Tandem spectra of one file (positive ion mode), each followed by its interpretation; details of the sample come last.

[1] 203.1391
203.1391 4 (C9H19N2O3+ (precursor))
171.1128 3
146.1175 38 (C7H16NO2+)
143.1179 43 (C7H15N2O+)
110.0713 3
86.0964 100 (C5H12N+)
84.0808 11 (C5H10N+)
75.0553 3
72.0808 2
70.0652 6 (C4H8N+)
Annotation?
[M+H]+ of C9H18N2O3; a weak lead is methyl (2S)-2-[(2-aminoacetyl)amino]-4-methylpentanoate, COC(=O)C(CC(C)C)NC(=O)CN or something close to it. Class: Carboxylic acids and derivatives. Confidence 0.65. Observed at 130 s.
Candidates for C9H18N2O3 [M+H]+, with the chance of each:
methyl (2S)-2-[(2-aminoacetyl)amino]-4-methylpentanoate, COC(=O)C(CC(C)C)NC(=O)CN 0.65
methyl (2S,3S)-2-[(2-aminoacetyl)amino]-3-methylpentanoate, CCC(C)C(NC(=O)CN)C(=O)OC 0.03
none of these 0.32

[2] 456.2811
230.1135 13 (C9H16N3O4+)
229.1547 21 (C11H21N2O3+)
215.1390 15 (C10H19N2O3+)
129.1022 10 (C6H13N2O+)
116.0706 9 (C5H10NO2+)
110.0713 20 (C5H8N3+)
86.0964 50 (C5H12N+)
84.0808 11 (C5H10N+)
72.0808 29 (C4H10N+)
70.0652 100 (C4H8N+)
Annotation?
Best ion formula, uncertain: C21H38N5O6+. Confidence 0.67. Observed at 131 s.

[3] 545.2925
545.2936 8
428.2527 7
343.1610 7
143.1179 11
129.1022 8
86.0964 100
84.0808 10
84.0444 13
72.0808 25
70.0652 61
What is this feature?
Formula candidates: C23H41N6O9+, score 0.31. Low-mass fragments fit 143.1179 C7H15N2O+, 129.1022 C6H13N2O+, 86.0964 C5H12N+, 84.0808 C5H10N+, 84.0444 C4H6NO+, 72.0808 C4H10N+, 70.0652 C4H8N+. Possible markers: 86.0964 (leucine or isoleucine immonium), 70.0652 (proline immonium). Observed at 132 s.

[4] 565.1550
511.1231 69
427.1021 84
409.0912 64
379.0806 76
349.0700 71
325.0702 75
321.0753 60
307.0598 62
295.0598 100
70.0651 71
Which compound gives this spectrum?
Formula candidates: C27H25N4O10+, score 0.10. Neutral losses: 3 H2O to 511.1231. Low-mass fragments fit 70.0651 C4H8N+. Possible markers: 70.0651 (proline immonium). Observed at 133 s.

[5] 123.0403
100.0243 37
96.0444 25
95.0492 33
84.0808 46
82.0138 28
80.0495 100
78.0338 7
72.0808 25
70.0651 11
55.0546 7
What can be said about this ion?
Likely magnesium adduct ion: MgC4H7N2O+. This scan alone may not settle the call. Confidence 0.74. Observed at 134 s.

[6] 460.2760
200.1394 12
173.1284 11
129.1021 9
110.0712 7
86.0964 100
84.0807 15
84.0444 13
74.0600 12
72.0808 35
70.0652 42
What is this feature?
Formula candidates: C20H38N5O7+, score 0.36. Low-mass fragments fit 173.1284 C8H17N2O2+, 129.1021 C6H13N2O+, 110.0712 C5H8N3+, 86.0964 C5H12N+, 84.0807 C5H10N+, 84.0444 C4H6NO+, 74.0600 C3H8NO+, 72.0808 C4H10N+, 70.0652 C4H8N+. Possible markers: 86.0964 (leucine or isoleucine immonium), 70.0652 (proline immonium). Observed at 134 s.

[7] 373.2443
355.2330 13 (C17H31N4O4+)
197.1289 12 (C10H17N2O2+)
196.1443 18 (C10H18N3O+)
132.1018 22 (C6H14NO2+)
129.0657 12 (C5H9N2O2+)
86.0963 100 (C5H12N+)
84.0443 22 (C4H6NO+)
83.0603 18 (C4H7N2+)
72.0808 13 (C4H10N+)
70.0651 21 (C4H8N+)
Annotation?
[M+H]+ of C17H32N4O5; a weak lead is Gln-Leu-Ile, CCC(C)C(NC(=O)C(CC(C)C)NC(=O)C(N)CCC(N)=O)C(=O)O or something close to it. Confidence 0.52. Observed at 135 s.
Candidates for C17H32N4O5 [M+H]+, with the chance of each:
Gln-Ile-Leu, CCC(C)C(NC(=O)C(N)CCC(N)=O)C(=O)NC(CC(C)C)C(=O)O 0.08
Gln-Leu-Ile, CCC(C)C(NC(=O)C(CC(C)C)NC(=O)C(N)CCC(N)=O)C(=O)O 0.05
Gln-Leu-Leu, CC(C)CC(NC(=O)C(CC(C)C)NC(=O)C(N)CCC(N)=O)C(=O)O 0.05
none of these 0.82

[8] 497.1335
275.0693 64
247.0744 14
189.0327 20
172.0601 16 (C7H10NO4+)
148.0391 44 (C8H6NO2+)
130.0498 100 (C5H8NO3+)
110.0712 21 (C5H8N3+)
84.0443 31 (C4H6NO+)
76.0215 64 (C2H6NS+)
70.0651 21 (C4H8N+)
Best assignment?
Ion C20H25N4O9S+, likely [M+H]+ of C20H24N4O9S; structure open. Confidence 0.82. Observed at 135 s.
Candidates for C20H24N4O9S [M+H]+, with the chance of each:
CC(=O)NC(CCC(=O)NC(CSC(=O)c1ccccc1NC=O)C(=O)NCC(=O)O)C(=O)O (in silico) 0.17
none of these 0.83

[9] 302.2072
189.1233 3
171.1127 24 (C8H15N2O2+)
143.1178 76 (C7H15N2O+)
132.1018 13 (C6H14NO2+)
110.0712 2
86.0963 100 (C5H12N+)
75.0553 15 (C2H7N2O+)
72.0808 4 (C4H10N+)
70.0652 8 (C4H8N+)
69.0699 7 (C5H9+)
What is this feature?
[M+H]+ of C14H27N3O4; a weak lead is Gly-Leu-Ile, CCC(C)C(NC(=O)C(CC(C)C)NC(=O)CN)C(=O)O or something close to it. Confidence 0.50. Observed at 136 s.
Candidates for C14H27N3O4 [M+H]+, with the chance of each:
Gly-Ile-Ile, CCC(C)C(NC(=O)C(NC(=O)CN)C(C)CC)C(=O)O 0.17
Gly-Leu-Ile, CCC(C)C(NC(=O)C(CC(C)C)NC(=O)CN)C(=O)O 0.05
Gly-Ile-Leu, CCC(C)C(NC(=O)CN)C(=O)NC(CC(C)C)C(=O)O 0.04
none of these 0.74

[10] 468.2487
468.2483 69 (C26H34N3O5+ (precursor))
322.2119 23 (C17H28N3O3+)
292.2015 26 (C16H26N3O2+)
234.1121 34 (C13H16NO3+)
204.1017 45 (C12H14NO2+)
177.0544 100 (C10H9O3+)
147.0438 83 (C9H7O2+)
145.0282 67 (C9H5O2+)
117.0333 22 (C8H5O+)
72.0807 41 (C4H10N+)
What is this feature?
[M+H]+ of C26H33N3O5; a weak lead is COc1cc(C=CC(=O)NCCCNCCCCNC(=O)C=Cc2ccc(O)cc2)ccc1O or something close to it. Class: Cinnamic acids and derivatives. Confidence 0.52. Observed at 137 s.
Candidates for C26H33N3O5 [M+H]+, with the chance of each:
COc1cc(C=CC(=O)N(CCCCN)CCCNC(=O)C=Cc2ccc(O)cc2)ccc1O 0.18
COc1cc(C=CC(=O)NCCCN(CCCCN)C(=O)C=Cc2ccc(O)cc2)ccc1O 0.10
COc1cc(C=CC(=O)NCCCCNCCCNC(=O)C=Cc2ccc(O)cc2)ccc1O 0.04
COc1cc(C=CC(=O)NCCCNCCCCNC(=O)C=Cc2ccc(O)cc2)ccc1O 0.04
none of these 0.64

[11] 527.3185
299.1711 13 (C13H23N4O4+)
200.1393 9 (C9H18N3O2+)
187.1076 9 (C8H15N2O3+)
186.0872 13 (C7H12N3O3+)
183.1491 10 (C10H19N2O+)
116.0705 9 (C5H10NO2+)
110.0712 15 (C5H8N3+)
86.0963 54 (C5H12N+)
72.0807 14 (C4H10N+)
70.0651 100 (C4H8N+)
Annotation?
Ion C24H43N6O7+, likely [M+H]+ of C24H42N6O7; structure open. Confidence 0.76. Observed at 137 s.

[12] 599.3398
245.1128 8 (C10H17N2O5+)
242.1497 7 (C11H20N3O3+)
157.1334 10 (C8H17N2O+)
155.0813 9 (C7H11N2O2+)
120.0807 13 (C8H10N+)
110.0712 8 (C5H8N3+)
86.0963 60 (C5H12N+)
84.0443 13 (C4H6NO+)
72.0808 15 (C4H10N+)
70.0651 100 (C4H8N+)
Annotation?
Best ion formula, uncertain: C27H47N6O9+. Confidence 0.71. Observed at 138 s.

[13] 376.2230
376.2243 8 (C20H30N3O4+ (precursor))
263.1391 21 (C14H19N2O3+)
261.1595 19 (C15H21N2O2+)
233.1646 32 (C14H21N2O+)
120.0807 71 (C8H10N+)
116.0705 65 (C5H10NO2+)
110.0712 8 (C5H8N3+)
86.0963 100 (C5H12N+)
70.0651 83 (C4H8N+)
69.0699 6 (C5H9+)
Which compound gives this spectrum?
[M+H]+ of C20H29N3O4; a weak lead is Leu-Phe-Pro, CC(C)CC(N)C(=O)NC(Cc1ccccc1)C(=O)N1CCCC1C(=O)O or something close to it. Confidence 0.52. Observed at 138 s.
Candidates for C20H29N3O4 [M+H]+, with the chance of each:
Leu-Phe-Pro, CC(C)CC(N)C(=O)NC(Cc1ccccc1)C(=O)N1CCCC1C(=O)O 0.25
Ile-Phe-Pro, CCC(C)C(N)C(=O)NC(Cc1ccccc1)C(=O)N1CCCC1C(=O)O 0.09
Phe-Leu-Pro, CC(C)CC(NC(=O)C(N)Cc1ccccc1)C(=O)N1CCCC1C(=O)O 0.04
Phe-Ile-Pro, CCC(C)C(NC(=O)C(N)Cc1ccccc1)C(=O)N1CCCC1C(=O)O 0.04
none of these 0.58

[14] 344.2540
227.1752 5 (C12H23N2O2+)
213.1596 25 (C11H21N2O2+)
199.1804 9 (C11H23N2O+)
185.1648 41 (C10H21N2O+)
86.0964 100 (C5H12N+)
85.0284 4 (C4H5O2+)
72.0808 48 (C4H10N+)
70.0652 7 (C4H8N+)
69.0699 4
55.0545 4
Which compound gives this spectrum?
[M+H]+ of C17H33N3O4; a weak lead is Val-Leu-Ile, CCC(C)C(NC(=O)C(CC(C)C)NC(=O)C(N)C(C)C)C(=O)O or something close to it. Class: Polypeptides. Confidence 0.52. Observed at 139 s.
Candidates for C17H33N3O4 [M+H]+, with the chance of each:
Val-Ile-Ile, CCC(C)C(NC(=O)C(NC(=O)C(N)C(C)C)C(C)CC)C(=O)O 0.06
Val-Ile-Leu, CCC(C)C(NC(=O)C(N)C(C)C)C(=O)NC(CC(C)C)C(=O)O 0.04
Val-Leu-Ile, CCC(C)C(NC(=O)C(CC(C)C)NC(=O)C(N)C(C)C)C(=O)O 0.03
none of these 0.87

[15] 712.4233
486.2551 56 (C21H36N5O8+)
397.2070 10
284.1236 26 (C12H18N3O5+)
155.0812 42 (C7H11N2O2+)
127.0864 17 (C6H11N2O+)
102.0548 7 (C4H8NO2+)
86.0963 36 (C5H12N+)
84.0443 7 (C4H6NO+)
72.0807 6 (C4H10N+)
70.0651 100 (C4H8N+)
Which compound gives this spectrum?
Ion C33H58N7O10+, likely [M+H]+ of C33H57N7O10; structure open. Confidence 0.86. Observed at 140 s.

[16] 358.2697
245.1858 5 (C12H25N2O3+)
227.1752 19 (C12H23N2O2+)
199.1804 32 (C11H23N2O+)
116.0705 2
86.0963 100 (C5H12N+)
85.0284 3
70.0651 7 (C4H8N+)
69.0699 6 (C5H9+)
What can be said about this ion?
Ion C18H36N3O4+, likely [M+H]+ of C18H35N3O4; structure open. Confidence 0.99. Observed at 141 s.
Candidates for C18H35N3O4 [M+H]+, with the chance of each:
Leu-leu-leu, CC(C)CC(N)C(=O)NC(CC(C)C)C(=O)NC(CC(C)C)C(=O)O 0.15
Ile-Ile-Ile, CCC(C)C(N)C(=O)NC(C(=O)NC(C(=O)O)C(C)CC)C(C)CC 0.04
none of these 0.81

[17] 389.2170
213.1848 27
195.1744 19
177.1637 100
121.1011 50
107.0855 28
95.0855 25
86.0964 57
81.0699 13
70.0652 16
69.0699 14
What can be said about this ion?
Neutral losses: C6H8O6 to 213.1848. Low-mass fragments fit 121.1011 C9H13+, 107.0855 C8H11+, 95.0855 C7H11+, 86.0964 C5H12N+, 81.0699 C6H9+, 70.0652 C4H8N+, 69.0699 C5H9+. Possible markers: 86.0964 (leucine or isoleucine immonium), 70.0652 (proline immonium). Observed at 141 s.

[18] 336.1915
319.1110 14
171.1127 20 (C8H15N2O2+)
170.0599 16 (C11H8NO+)
166.0862 27 (C9H12NO2+)
159.0916 27 (C10H11N2+)
146.0600 24 (C9H8NO+)
143.1179 69 (C7H15N2O+)
120.0807 100 (C8H10N+)
86.0964 92 (C5H12N+)
70.0652 35 (C4H8N+)
What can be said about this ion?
[M+H]+ of C17H25N3O4; a weak lead is Gly-Leu-Phe, CC(C)CC(NC(=O)CN)C(=O)NC(Cc1ccccc1)C(=O)O or something close to it. Confidence 0.52. Observed at 141 s.
Candidates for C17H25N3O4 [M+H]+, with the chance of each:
Gly-Ile-Phe, CCC(C)C(NC(=O)CN)C(=O)NC(Cc1ccccc1)C(=O)O 0.22
Gly-Leu-Phe, CC(C)CC(NC(=O)CN)C(=O)NC(Cc1ccccc1)C(=O)O 0.19
none of these 0.59

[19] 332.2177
201.1233 36 (C9H17N2O3+)
173.1284 100 (C8H17N2O2+)
144.0807 8 (C10H10N+)
132.0112 8
128.1069 11 (C7H14NO+)
87.0553 11 (C3H7N2O+)
86.0964 90 (C5H12N+)
72.0808 10 (C4H10N+)
70.0652 9 (C4H8N+)
60.0446 19 (C2H6NO+)
Identity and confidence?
[M+H]+ of C15H29N3O5; a weak lead is Ser-Ile-Leu, CCC(C)C(NC(=O)C(N)CO)C(=O)NC(CC(C)C)C(=O)O or something close to it. Class: Carboxylic acids and derivatives. Confidence 0.51. Observed at 142 s.
Candidates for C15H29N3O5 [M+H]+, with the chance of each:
Ser-Ile-Ile, CCC(C)C(NC(=O)C(NC(=O)C(N)CO)C(C)CC)C(=O)O 0.16
Ser-Ile-Leu, CCC(C)C(NC(=O)C(N)CO)C(=O)NC(CC(C)C)C(=O)O 0.10
Ser-Leu-Leu, CC(C)CC(NC(=O)C(CC(C)C)NC(=O)C(N)CO)C(=O)O 0.04
Ser-Leu-Ile, CCC(C)C(NC(=O)C(CC(C)C)NC(=O)C(N)CO)C(=O)O 0.04
none of these 0.66

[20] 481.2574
463.2702 31
338.2556 22 (C19H34N2O3+•)
126.0218 100 (C2H8NO3S+)
120.0807 18 (C8H10N+)
105.0699 12 (C8H9+)
93.0698 11 (C7H9+)
86.0963 12 (C5H12N+)
85.0283 25 (C4H5O2+)
81.0698 13 (C6H9+)
70.0651 16 (C4H8N+)
Which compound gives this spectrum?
Ion C21H41N2O8S+, likely [M+H]+ of C21H40N2O8S; structure open. This scan alone may not settle the call. Confidence 0.85. Observed at 142 s.
Candidates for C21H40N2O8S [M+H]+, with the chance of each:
C[N+](C)(C)CC(CC(=O)[O-])OC(=O)CCCCCCCCCCC(=O)NCCS(=O)(=O)O (in silico) 0.17
none of these 0.83

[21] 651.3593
482.2643 64
369.1801 48 (C21H25N2O4+)
359.1958 64 (C20H27N2O4+)
341.1852 73 (C20H25N2O3+)
311.1748 81 (C19H23N2O2+)
264.1227 100 (C14H18NO4+)
212.1278 67 (C11H18NO3+)
120.0806 61 (C8H10N+)
116.0704 47 (C5H10NO2+)
86.0963 70 (C5H12N+)
What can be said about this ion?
Best ion formula, uncertain: C32H51N4O10+. Confidence 0.64. Observed at 142 s.

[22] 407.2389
323.1964 12 (C17H27N2O4+)
287.1963 72 (C14H27N2O4+)
282.2065 9 (C16H28NO3+)
245.1859 16 (C12H25N2O3+)
243.0873 8
128.1069 100 (C7H14NO+)
100.1121 8 (C6H14N+)
86.0964 58 (C5H12N+)
70.0652 18 (C4H8N+)
69.0700 9 (C5H9+)
What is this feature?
Ion C18H35N2O8+, likely [M+H]+ of C18H34N2O8; structure open. This scan alone may not settle the call. Confidence 0.87. Observed at 143 s.

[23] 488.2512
238.0744 100 (C8H16NO5S+)
180.0325 10 (C5H10NO4S+)
166.0532 15 (C5H12NO3S+)
152.0375 18 (C4H10NO3S+)
126.0219 13 (C2H8NO3S+)
108.0114 45 (C2H6NO2S+)
86.0964 13 (C5H12N+)
70.0652 14 (C4H8N+)
59.0494 10 (C3H7O+)
55.0182 16 (C3H3O+)
What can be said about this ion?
Ion C20H42NO10S+, likely [M+H]+ of C20H41NO10S; structure open. Confidence 0.82. Observed at 144 s.
Candidates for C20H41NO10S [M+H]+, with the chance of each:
CC(O)COC(C)COC(C)COC(C)COC(C)COC(C)C(=O)NCCS(=O)(=O)O (in silico) 0.16
none of these 0.84

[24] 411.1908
411.1918 8 (C23H27N2O5+ (precursor))
265.1544 24 (C14H21N2O3+)
235.1439 30 (C13H19N2O2+ (piece *NCCCCNC(=O)C=Cc1ccc(O)cc1))
177.0544 100 (C10H9O3+ feruloyl acylium)
149.0595 7 (C9H9O2+)
147.0438 56 (C9H7O2+ coumaroyl acylium)
145.0283 59 (C9H5O2+)
119.0490 11 (C8H7O+ (piece *C=Cc1ccc(O)cc1))
117.0333 20 (C8H5O+)
72.0808 6 (C4H10N+)
What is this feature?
[M+H]+ of C23H26N2O5, probably COc1cc(C=CC(=O)NCCCCNC(=O)C=Cc2ccc(O)cc2)ccc1O. Class: Cinnamic acids and derivatives. Confidence 0.73. Observed at 146 s.
Candidates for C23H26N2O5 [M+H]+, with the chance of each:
COc1cc(C=CC(=O)NCCCCNC(=O)C=Cc2ccc(O)cc2)ccc1O 0.73
Coumaroyl feruloylputrescine, COc1cc(C=CC(=O)N(CCCCN)C(=O)C=Cc2ccc(O)cc2)ccc1O 0.04
none of these 0.23

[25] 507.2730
507.2730 100 (C23H43N2O8S+ (precursor))
382.2582 19 (C21H36NO5+)
221.1533 10 (C14H21O2+)
185.1324 9 (C14H17+)
144.1018 10 (C7H14NO2+)
126.0218 35 (C2H8NO3S+)
119.0855 14 (C9H11+)
93.0698 11 (C7H9+)
85.0283 58 (C4H5O2+)
60.0810 18 (C3H10N+)
What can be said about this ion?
Ion C23H43N2O8S+, likely [M+H]+ of C23H42N2O8S; structure open. Confidence 0.77. Observed at 146 s.
Candidates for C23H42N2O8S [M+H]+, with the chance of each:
C[N+](C)(C)CC(CC(=O)[O-])OC(=O)CCCCCCCC=CCCCC(=O)NCCS(=O)(=O)O (in silico) 0.11
none of these 0.89

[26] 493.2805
493.2809 100 (C28H37N4O4+ (precursor))
265.0858 31 (C17H13O3+)
251.0701 14 (C16H11O3+)
155.1178 23 (C8H15N2O+)
120.0807 13 (C8H10N+)
120.0569 24 (C8H8O+•)
119.0491 26 (C8H7O+)
91.0542 15 (C7H7+)
86.0964 15 (C5H12N+)
70.0652 24 (C4H8N+)
Best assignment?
Ion C28H37N4O4+, likely [M+H]+ of C28H36N4O4; structure open. Confidence 0.74. Observed at 146 s.
Candidates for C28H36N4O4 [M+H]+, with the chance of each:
O=C1C2c3cc(ccc3OC2c2ccc(O)cc2)C2CC(O)=NCCCN1CCCCNCCCN2 0.24
O=C1CC2NCCCNCCCCN(CCCN1)C(=O)C=Cc1ccc(O)c(c1)Oc1ccc2cc1 0.20
O=C1CC2NCCCNCCCCN(CCCN1)C(=O)C1c3c(cccc32)OC1c1ccc(O)cc1 0.06
O=C1CC2NCCCCNCCCN(CCCN1)C(=O)C1c3cc2ccc3OC1c1ccc(O)cc1 0.03
none of these 0.47

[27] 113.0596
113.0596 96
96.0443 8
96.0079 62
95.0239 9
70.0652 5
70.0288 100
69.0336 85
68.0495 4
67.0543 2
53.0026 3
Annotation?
The ion is C6H9O2+. Observed at 146 s.

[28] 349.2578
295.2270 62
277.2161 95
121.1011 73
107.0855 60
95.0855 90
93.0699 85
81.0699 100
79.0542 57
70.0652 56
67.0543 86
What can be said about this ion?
Neutral losses: 3 H2O to 295.2270. Low-mass fragments fit 121.1011 C9H13+, 107.0855 C8H11+, 95.0855 C7H11+, 93.0699 C7H9+, 81.0699 C6H9+, 79.0542 C6H7+, 70.0652 C4H8N+, 67.0543 C5H7+. Possible markers: 70.0652 (proline immonium). Observed at 146 s.

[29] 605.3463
480.2773 77 (C26H42NO5S+)
462.2667 81 (C26H40NO4S+)
337.2523 28 (C16H37N2O3S+)
319.2420 14
159.1168 15 (C12H15+)
126.0219 100 (C2H8NO3S+)
90.0913 27 (C4H12NO+)
90.0549 59 (C3H8NO2+)
86.0964 20 (C5H12N+)
70.0652 32 (C4H8N+)
Which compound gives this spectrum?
Best ion formula, uncertain: C29H53N2O9S+. Confidence 0.57. Observed at 147 s.

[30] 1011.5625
498.2880 13
480.2771 39
462.2666 100
337.2520 28 (C24H33O+)
319.2415 14 (C24H31+)
227.1429 12 (C16H19O+)
209.1323 15 (C16H17+)
208.0636 10
199.1480 10 (C15H19+)
126.0218 51
Identity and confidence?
Best ion formula, uncertain: C56H76N8NaO8+. Another ion of the same compound would help confirm this. Confidence 0.71. Observed at 148 s.

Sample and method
Source: Mus musculus
MS platform: Q Exactive
Time: 89 days post infection
Method: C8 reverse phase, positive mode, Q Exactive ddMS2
Material: small intestine contents
Treatment: Trypanosoma cruzi infection
Data set: Mice GIMap Small-Intestine Positive
